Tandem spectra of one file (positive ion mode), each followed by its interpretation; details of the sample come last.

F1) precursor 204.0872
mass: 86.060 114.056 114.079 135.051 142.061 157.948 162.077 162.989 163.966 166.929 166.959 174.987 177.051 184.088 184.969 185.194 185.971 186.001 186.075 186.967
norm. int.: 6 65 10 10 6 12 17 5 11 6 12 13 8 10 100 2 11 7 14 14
Neutral losses: H2O to 186.075, C2H2O to 162.077. Fragments with one fitting formula: 114.056 C5H8NO2+, 86.060 C4H8NO+. Observed at 1.0 min.

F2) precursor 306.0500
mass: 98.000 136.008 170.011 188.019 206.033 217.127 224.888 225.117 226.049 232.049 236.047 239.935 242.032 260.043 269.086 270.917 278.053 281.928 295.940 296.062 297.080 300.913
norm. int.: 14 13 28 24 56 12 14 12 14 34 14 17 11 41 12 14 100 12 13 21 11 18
Neutral losses: CO to 278.053, CH2O2 to 260.043, CH2O2 + H2O to 242.032, C2H2O3 to 232.049. Tentative formulas, best first: C7H18NO8P2+ 0.13. Observed at 1.2 min.

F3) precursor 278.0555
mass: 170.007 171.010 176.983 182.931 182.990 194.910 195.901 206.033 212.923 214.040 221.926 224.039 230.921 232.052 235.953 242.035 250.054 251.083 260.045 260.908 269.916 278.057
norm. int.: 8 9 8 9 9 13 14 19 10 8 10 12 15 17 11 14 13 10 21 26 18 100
Neutral losses: H2O to 260.045, 2 H2O to 242.035, CH2O2 to 232.052, CH2O2 + H2O to 214.040. Observed at 1.2 min.

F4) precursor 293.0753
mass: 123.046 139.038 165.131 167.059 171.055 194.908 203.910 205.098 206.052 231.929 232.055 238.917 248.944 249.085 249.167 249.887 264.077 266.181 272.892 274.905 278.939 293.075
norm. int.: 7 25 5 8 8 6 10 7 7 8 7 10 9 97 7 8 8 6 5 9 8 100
Likely formula C11H14N2O6 ([M+Na]+, ion C11H14N2NaO6+). Likely class: Carboxylic acids and derivatives. Another ion of the same compound would help confirm this. Confidence 0.83. Observed at 2.0 min.
Annotated peaks: 123.046: C7H7O2+ | 167.059: C9H8N2Na+ | 249.085: C10H14N2NaO4+ (loss of CO2) | 293.075: precursor

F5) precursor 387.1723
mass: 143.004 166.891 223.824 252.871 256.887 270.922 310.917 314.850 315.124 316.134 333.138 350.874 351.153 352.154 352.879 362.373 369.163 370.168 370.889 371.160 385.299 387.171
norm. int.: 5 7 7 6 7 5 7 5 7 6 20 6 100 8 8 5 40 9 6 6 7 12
Neutral losses: H2O to 369.163, 2 H2O to 351.153, 3 H2O to 333.138. Tentative formulas, best first: C24H23N2O3+ 0.20. Observed at 5.7 min.

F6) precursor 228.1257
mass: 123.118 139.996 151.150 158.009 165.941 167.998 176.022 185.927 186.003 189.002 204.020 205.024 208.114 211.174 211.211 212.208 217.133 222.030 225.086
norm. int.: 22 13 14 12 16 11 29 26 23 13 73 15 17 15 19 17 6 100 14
Fragments with one fitting formula: 151.150 C11H19+, 123.118 C9H15+. Observed at 6.2 min.

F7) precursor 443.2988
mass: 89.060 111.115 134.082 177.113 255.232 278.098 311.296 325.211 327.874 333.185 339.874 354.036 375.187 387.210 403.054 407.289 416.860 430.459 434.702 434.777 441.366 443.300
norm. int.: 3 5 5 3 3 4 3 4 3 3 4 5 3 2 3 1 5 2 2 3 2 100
Fragments with one fitting formula: 111.115 C8H15+, 89.060 C4H9O2+. Often a marker: 89.060 (polyethylene glycol unit); isomers are possible. Observed at 6.7 min.

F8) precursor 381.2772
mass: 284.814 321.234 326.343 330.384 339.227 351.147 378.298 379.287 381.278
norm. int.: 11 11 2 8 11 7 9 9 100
[M+H]+ of C22H32N6, probably CCCN(CCC)c1cc(C)nc2c(-c3cnc(N(C)C)cc3C)c(C)nn12. Observed at 7.7 min.

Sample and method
Source: Homo sapiens
MS platform: maXis
Run details: material: facial skin swab; extract: ethanol-water 1:1; method: C18 reverse phase, ESI positive, maXis; clinical group: healthy
Dataset: Shiseido skin samples
